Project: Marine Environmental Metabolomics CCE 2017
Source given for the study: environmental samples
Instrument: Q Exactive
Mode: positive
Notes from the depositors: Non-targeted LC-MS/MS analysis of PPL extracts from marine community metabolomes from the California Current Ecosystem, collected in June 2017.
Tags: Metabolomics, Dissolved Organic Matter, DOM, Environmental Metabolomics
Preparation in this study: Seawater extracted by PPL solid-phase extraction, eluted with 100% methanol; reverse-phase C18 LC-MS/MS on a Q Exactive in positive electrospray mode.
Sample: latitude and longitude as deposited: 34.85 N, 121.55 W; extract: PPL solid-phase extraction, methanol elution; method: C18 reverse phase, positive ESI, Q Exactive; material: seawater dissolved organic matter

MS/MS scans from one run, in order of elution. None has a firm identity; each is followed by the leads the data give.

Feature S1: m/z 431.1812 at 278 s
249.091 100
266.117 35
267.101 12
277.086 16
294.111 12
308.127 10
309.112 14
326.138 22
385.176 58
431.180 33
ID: No confident formula. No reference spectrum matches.

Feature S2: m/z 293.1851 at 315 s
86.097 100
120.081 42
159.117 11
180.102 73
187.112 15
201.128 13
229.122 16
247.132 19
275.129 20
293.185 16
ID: By mass alone: 159.117 C12H15+, 120.081 C8H10N+, 86.097 C5H12N+. No confident formula. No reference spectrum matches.

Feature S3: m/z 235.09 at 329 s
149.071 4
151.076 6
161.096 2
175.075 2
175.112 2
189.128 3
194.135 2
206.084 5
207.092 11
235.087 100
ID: No confident formula. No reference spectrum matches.

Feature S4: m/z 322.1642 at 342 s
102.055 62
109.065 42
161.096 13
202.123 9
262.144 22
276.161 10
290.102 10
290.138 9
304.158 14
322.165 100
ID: By mass alone: 109.065 C7H9O+, 102.055 C4H8NO2+. No confident formula. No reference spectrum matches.

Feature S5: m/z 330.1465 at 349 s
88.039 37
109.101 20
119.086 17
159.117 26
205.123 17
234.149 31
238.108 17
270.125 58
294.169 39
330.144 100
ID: By mass alone: 159.117 C12H15+, 119.086 C9H11+, 109.101 C8H13+, 88.039 C3H6NO2+. No confident formula. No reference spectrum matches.

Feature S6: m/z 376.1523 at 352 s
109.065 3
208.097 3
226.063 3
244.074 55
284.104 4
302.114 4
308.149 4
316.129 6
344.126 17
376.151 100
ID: By mass alone: 109.065 C7H9O+. No confident formula. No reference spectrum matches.

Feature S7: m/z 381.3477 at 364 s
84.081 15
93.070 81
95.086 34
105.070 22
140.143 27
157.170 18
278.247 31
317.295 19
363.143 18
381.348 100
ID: By mass alone: 157.170 C9H21N2+, 140.143 C9H18N+, 105.070 C8H9+, 95.086 C7H11+, 93.070 C7H9+, 84.081 C5H10N+. No confident formula. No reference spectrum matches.

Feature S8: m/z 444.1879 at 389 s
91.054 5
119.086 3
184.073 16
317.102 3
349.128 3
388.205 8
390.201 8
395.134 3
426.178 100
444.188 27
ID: By mass alone: 91.054 C7H7+. No confident formula. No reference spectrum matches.

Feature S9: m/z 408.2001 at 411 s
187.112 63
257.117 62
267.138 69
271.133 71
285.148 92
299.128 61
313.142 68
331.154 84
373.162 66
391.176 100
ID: Likely calcium adduct ion: CaC15H37O8Na+.

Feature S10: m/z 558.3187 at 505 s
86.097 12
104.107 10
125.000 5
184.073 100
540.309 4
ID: By mass alone: 104.107 C5H14NO+, 86.097 C5H12N+. No confident formula. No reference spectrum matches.

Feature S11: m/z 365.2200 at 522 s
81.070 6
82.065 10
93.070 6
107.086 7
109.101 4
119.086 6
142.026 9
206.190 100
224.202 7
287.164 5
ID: By mass alone: 119.086 C9H11+, 107.086 C8H11+, 93.070 C7H9+, 82.065 C5H8N+, 81.070 C6H9+. No confident formula. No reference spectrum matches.

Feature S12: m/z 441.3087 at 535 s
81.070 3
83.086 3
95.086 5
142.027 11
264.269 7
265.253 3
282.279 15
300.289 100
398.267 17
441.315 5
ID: By mass alone: 95.086 C7H11+. No confident formula. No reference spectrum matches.

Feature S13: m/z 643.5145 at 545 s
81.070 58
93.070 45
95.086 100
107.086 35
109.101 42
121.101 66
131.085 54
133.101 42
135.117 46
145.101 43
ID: By mass alone: 135.117 C10H15+, 133.101 C10H13+, 131.085 C10H11+, 121.101 C9H13+, 109.101 C8H13+, 107.086 C8H11+, 95.086 C7H11+, 93.070 C7H9+, 81.070 C6H9+. No confident formula. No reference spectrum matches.

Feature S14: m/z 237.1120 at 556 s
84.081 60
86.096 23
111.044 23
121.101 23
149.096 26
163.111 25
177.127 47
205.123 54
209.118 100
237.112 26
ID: By mass alone: 149.096 C10H13O+, 121.101 C9H13+, 111.044 C6H7O2+, 86.096 C5H12N+, 84.081 C5H10N+. No confident formula. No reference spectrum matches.

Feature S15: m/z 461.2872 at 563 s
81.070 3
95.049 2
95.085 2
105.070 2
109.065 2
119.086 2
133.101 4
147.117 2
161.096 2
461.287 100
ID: By mass alone: 147.117 C11H15+, 133.101 C10H13+, 119.086 C9H11+, 109.065 C7H9O+, 105.070 C8H9+, 95.085 C7H11+, 95.049 C6H7O+, 81.070 C6H9+. No confident formula. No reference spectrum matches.

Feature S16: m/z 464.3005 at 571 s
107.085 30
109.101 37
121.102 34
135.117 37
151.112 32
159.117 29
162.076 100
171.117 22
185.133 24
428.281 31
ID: By mass alone: 171.117 C13H15+, 162.076 C6H12NO4+, 159.117 C12H15+, 151.112 C10H15O+, 135.117 C10H15+, 121.102 C9H13+, 109.101 C8H13+, 107.085 C8H11+. No confident formula. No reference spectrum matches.

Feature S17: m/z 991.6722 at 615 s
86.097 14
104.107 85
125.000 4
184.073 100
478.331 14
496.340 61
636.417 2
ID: The ion at 496.340 would be the monomer if this is a proton-bound dimer. By mass alone: 104.107 C5H14NO+, 86.097 C5H12N+. No confident formula. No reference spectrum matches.
